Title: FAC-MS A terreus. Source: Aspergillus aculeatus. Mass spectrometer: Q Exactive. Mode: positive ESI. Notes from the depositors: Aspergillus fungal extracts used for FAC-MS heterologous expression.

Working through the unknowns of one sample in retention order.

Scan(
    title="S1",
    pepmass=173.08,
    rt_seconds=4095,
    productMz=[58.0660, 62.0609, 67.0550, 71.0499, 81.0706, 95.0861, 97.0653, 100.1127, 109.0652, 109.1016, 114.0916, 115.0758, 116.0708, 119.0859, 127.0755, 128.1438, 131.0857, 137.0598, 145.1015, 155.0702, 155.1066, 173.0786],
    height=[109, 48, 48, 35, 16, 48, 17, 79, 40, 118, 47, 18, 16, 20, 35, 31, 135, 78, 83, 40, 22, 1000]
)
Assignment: Small ions: 119.0859 C9H11+, 116.0708 C5H10NO2+, 115.0758 C6H11O2+, 109.0652 C7H9O+, 97.0653 C6H9O+, 95.0861 C7H11+, 81.0706 C6H9+, 71.0499 C4H7O+, 67.0550 C5H7+, 62.0609 C2H8NO+.

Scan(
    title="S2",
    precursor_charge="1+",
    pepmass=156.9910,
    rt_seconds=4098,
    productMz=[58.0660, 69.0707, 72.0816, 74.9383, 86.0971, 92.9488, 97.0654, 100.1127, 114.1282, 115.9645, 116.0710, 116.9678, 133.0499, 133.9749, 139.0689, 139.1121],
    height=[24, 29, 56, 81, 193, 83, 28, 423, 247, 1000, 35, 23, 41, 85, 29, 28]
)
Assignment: Unassigned.

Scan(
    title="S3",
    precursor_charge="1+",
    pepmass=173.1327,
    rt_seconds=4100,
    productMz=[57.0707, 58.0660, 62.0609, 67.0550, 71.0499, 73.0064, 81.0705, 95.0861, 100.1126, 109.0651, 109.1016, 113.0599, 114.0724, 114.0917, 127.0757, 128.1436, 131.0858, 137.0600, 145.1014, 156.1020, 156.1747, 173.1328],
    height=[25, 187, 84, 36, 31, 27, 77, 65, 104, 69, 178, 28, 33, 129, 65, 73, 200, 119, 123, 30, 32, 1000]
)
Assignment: Small ions: 145.1014 C11H13+, 131.0858 C10H11+, 95.0861 C7H11+, 81.0705 C6H9+, 67.0550 C5H7+, 57.0707 C4H9+.

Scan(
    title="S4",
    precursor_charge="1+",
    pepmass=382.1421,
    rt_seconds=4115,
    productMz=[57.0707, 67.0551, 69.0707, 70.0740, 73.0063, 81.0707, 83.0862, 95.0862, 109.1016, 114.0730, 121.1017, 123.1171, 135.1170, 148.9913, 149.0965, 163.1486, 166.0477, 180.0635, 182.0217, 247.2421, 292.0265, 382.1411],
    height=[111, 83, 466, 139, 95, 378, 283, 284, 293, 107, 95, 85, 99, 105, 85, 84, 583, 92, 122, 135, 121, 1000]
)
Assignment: Small ions: 163.1486 C12H19+, 123.1171 C9H15+, 121.1017 C9H13+, 109.1016 C8H13+, 95.0862 C7H11+, 83.0862 C6H11+, 81.0707 C6H9+, 69.0707 C5H9+, 67.0551 C5H7+, 57.0707 C4H9+.

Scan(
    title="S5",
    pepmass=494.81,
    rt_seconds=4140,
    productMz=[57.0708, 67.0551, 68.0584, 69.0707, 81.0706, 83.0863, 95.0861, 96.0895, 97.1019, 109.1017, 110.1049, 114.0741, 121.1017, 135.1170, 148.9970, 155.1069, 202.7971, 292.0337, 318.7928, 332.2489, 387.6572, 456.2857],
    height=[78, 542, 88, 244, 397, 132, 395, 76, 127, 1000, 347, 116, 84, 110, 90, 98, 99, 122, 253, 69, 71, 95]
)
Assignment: Small ions: 121.1017 C9H13+, 109.1017 C8H13+, 97.1019 C7H13+, 95.0861 C7H11+, 83.0863 C6H11+, 81.0706 C6H9+, 69.0707 C5H9+, 67.0551 C5H7+, 57.0708 C4H9+.

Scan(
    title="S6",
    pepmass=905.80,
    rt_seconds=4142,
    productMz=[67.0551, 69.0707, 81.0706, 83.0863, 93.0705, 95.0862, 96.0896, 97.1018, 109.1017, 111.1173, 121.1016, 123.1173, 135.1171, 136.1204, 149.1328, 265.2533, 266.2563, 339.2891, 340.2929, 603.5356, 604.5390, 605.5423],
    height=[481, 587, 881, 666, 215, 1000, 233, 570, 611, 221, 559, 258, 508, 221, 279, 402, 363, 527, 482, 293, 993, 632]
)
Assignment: Small ions: 149.1328 C11H17+, 123.1173 C9H15+, 121.1016 C9H13+, 111.1173 C8H15+, 109.1017 C8H13+, 97.1018 C7H13+, 95.0862 C7H11+, 93.0705 C7H9+, 83.0863 C6H11+, 81.0706 C6H9+, 69.0707 C5H9+, 67.0551 C5H7+.

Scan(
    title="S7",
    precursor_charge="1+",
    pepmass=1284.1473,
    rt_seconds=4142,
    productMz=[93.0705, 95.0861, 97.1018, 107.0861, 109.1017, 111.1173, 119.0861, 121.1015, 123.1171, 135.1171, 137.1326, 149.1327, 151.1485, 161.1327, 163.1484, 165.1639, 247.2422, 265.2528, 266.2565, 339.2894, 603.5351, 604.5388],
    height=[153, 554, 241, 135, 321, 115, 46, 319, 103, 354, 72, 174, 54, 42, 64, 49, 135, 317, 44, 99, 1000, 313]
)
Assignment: Small ions: 163.1484 C12H19+, 151.1485 C11H19+, 149.1327 C11H17+, 137.1326 C10H17+, 123.1171 C9H15+, 121.1015 C9H13+, 111.1173 C8H15+, 109.1017 C8H13+, 107.0861 C8H11+, 97.1018 C7H13+, 95.0861 C7H11+, 93.0705 C7H9+.

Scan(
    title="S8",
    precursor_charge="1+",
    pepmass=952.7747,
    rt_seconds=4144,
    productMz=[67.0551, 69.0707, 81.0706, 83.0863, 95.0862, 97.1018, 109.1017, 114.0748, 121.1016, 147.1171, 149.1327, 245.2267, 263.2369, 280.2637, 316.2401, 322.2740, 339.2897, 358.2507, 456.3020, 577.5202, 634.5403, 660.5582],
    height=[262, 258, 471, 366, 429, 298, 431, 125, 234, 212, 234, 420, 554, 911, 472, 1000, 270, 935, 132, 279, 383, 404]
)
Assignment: Small ions: 149.1327 C11H17+, 147.1171 C11H15+, 121.1016 C9H13+, 109.1017 C8H13+, 97.1018 C7H13+, 95.0862 C7H11+, 83.0863 C6H11+, 81.0706 C6H9+, 69.0707 C5H9+, 67.0551 C5H7+.

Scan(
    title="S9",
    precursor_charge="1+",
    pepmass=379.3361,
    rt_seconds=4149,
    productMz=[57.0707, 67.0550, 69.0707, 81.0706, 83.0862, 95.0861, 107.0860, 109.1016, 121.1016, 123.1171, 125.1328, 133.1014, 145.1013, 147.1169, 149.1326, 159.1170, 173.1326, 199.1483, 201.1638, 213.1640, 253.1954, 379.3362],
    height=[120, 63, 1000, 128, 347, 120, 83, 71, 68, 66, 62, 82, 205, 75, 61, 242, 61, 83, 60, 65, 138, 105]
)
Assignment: Small ions: 159.1170 C12H15+, 149.1326 C11H17+, 147.1169 C11H15+, 145.1013 C11H13+, 133.1014 C10H13+, 125.1328 C9H17+, 123.1171 C9H15+, 121.1016 C9H13+, 109.1016 C8H13+, 107.0860 C8H11+, 95.0861 C7H11+, 83.0862 C6H11+, 81.0706 C6H9+, 69.0707 C5H9+, 67.0550 C5H7+, 57.0707 C4H9+.

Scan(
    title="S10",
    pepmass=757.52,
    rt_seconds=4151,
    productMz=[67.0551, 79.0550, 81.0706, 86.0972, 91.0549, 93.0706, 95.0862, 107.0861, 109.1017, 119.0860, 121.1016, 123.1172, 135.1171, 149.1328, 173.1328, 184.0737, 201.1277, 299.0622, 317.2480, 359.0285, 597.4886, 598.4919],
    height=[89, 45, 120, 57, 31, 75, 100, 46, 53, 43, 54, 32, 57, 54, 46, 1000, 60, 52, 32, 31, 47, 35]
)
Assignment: Small ions: 149.1328 C11H17+, 121.1016 C9H13+, 109.1017 C8H13+, 95.0862 C7H11+, 93.0706 C7H9+, 86.0972 C5H12N+, 81.0706 C6H9+, 67.0551 C5H7+.

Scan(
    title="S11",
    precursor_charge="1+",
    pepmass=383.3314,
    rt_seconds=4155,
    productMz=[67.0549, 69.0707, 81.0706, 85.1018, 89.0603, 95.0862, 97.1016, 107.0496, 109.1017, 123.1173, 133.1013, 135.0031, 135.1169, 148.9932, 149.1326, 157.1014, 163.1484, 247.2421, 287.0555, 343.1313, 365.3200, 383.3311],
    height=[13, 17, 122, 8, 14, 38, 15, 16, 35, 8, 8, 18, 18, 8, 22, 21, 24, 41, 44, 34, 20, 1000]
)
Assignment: Small ions: 163.1484 C12H19+, 157.1014 C12H13+, 149.1326 C11H17+, 133.1013 C10H13+, 123.1173 C9H15+, 109.1017 C8H13+, 107.0496 C7H7O+, 97.1016 C7H13+, 95.0862 C7H11+, 89.0603 C4H9O2+, 85.1018 C6H13+, 81.0706 C6H9+, 69.0707 C5H9+, 67.0549 C5H7+.

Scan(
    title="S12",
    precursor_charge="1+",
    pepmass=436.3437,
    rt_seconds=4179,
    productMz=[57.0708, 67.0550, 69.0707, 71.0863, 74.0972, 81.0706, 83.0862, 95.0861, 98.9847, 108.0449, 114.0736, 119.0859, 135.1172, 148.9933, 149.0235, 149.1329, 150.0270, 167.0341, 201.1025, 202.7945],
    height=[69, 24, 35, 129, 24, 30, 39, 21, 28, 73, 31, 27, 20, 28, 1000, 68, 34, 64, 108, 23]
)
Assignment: Small ions: 149.1329 C11H17+, 108.0449 C6H6NO+, 71.0863 C5H11+, 57.0708 C4H9+.

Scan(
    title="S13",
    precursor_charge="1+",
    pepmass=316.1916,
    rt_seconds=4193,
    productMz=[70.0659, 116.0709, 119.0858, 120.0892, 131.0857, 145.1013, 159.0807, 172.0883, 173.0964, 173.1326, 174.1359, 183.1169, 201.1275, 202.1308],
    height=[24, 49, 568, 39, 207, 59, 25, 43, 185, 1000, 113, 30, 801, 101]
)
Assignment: Small ions: 145.1013 C11H13+, 131.0857 C10H11+, 119.0858 C9H11+.

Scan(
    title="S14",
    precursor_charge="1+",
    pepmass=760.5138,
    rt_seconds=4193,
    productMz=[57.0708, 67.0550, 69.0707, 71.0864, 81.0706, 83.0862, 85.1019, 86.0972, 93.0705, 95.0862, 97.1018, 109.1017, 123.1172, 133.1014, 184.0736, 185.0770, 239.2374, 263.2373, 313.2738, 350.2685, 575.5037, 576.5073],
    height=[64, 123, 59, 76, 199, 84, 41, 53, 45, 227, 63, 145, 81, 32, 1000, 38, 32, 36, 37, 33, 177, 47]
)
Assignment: Small ions: 123.1172 C9H15+, 109.1017 C8H13+, 97.1018 C7H13+, 95.0862 C7H11+, 86.0972 C5H12N+, 83.0862 C6H11+, 81.0706 C6H9+, 71.0864 C5H11+, 69.0707 C5H9+, 67.0550 C5H7+, 57.0708 C4H9+.

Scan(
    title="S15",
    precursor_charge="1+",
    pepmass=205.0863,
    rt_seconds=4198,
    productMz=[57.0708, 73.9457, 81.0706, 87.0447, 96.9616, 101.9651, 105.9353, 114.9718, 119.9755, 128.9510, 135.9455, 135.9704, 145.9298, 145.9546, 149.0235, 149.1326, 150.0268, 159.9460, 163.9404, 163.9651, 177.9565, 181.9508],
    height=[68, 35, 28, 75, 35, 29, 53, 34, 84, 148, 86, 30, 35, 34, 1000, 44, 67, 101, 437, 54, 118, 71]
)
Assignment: Small ions: 87.0447 C4H7O2+, 57.0708 C4H9+.
